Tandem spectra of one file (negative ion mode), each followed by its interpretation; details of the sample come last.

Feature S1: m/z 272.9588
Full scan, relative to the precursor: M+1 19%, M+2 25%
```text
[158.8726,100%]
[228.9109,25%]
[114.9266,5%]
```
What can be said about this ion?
Likely inorganic or metal-containing ion. RT 603 s. Energy setting: 35.

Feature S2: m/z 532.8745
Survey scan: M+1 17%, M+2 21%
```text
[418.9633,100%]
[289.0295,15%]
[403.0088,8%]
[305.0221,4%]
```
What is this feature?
Likely inorganic or metal-containing ion. A better scan would help confirm this. RT 596 s. Energy setting: 35.

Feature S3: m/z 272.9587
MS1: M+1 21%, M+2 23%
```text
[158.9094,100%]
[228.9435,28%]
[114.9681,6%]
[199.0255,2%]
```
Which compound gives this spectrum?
Likely inorganic or metal-containing ion. RT 601 s. Energy setting: 35.

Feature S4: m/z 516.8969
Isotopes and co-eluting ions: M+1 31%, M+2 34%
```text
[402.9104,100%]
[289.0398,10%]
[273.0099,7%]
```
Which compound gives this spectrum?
Likely inorganic or metal-containing ion. RT 603 s. Energy setting: 35.

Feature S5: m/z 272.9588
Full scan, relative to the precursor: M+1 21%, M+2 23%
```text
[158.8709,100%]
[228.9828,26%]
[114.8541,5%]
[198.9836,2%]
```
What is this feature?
Likely inorganic or metal-containing ion. RT 598 s. Energy setting: 35.

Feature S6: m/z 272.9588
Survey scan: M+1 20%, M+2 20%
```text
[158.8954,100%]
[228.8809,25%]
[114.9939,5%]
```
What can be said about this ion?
Likely inorganic or metal-containing ion. RT 600 s. Energy setting: 35.

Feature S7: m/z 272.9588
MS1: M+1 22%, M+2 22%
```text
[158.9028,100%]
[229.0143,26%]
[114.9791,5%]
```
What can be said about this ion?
Likely inorganic or metal-containing ion. RT 597 s. Energy setting: 35.

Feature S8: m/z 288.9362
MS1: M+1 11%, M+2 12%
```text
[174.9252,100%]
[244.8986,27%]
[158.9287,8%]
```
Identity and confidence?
Likely inorganic or metal-containing ion. A better scan would help confirm this. RT 607 s. Energy setting: 35.

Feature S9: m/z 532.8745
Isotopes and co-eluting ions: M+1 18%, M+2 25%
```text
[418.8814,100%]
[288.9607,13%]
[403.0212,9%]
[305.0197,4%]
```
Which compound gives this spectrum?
Likely inorganic or metal-containing ion. RT 603 s. Energy setting: 35.

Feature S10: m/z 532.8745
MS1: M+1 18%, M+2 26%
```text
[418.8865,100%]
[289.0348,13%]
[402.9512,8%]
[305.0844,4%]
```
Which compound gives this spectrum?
Likely inorganic or metal-containing ion. A better scan would help confirm this. RT 605 s. Energy setting: 35.

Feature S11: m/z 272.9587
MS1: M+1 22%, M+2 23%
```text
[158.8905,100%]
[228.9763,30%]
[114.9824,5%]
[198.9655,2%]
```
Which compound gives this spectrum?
Likely inorganic or metal-containing ion. RT 607 s. Energy setting: 35.

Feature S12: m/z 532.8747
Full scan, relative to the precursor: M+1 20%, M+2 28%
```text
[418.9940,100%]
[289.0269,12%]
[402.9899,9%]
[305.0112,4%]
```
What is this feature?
Likely inorganic or metal-containing ion. A better scan would help confirm this. RT 600 s. Energy setting: 35.

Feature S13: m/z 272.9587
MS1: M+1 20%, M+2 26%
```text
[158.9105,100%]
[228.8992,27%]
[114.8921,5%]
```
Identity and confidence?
Likely inorganic or metal-containing ion. A better scan would help confirm this. RT 606 s. Energy setting: 35.

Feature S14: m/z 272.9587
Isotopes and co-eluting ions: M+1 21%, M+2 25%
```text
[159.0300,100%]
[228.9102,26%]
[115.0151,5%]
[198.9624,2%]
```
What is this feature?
Likely inorganic or metal-containing ion. A better scan would help confirm this. RT 604 s. Energy setting: 35.

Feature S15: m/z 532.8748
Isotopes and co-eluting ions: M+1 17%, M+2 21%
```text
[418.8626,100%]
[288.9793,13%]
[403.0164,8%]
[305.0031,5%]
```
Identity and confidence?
Likely inorganic or metal-containing ion. A better scan would help confirm this. RT 597 s. Energy setting: 35.

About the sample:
Listed for the study as a whole: Petroselinum crispum, blank sample
Instrument: LTQ-FT (Thermo Fisher Scientific)
Run details: treatment: cultivation shelf grown; cultivar: Paramount; organism: Petroselinum crispum; tissue: shoot
Title: LC-MS analysis of parsley
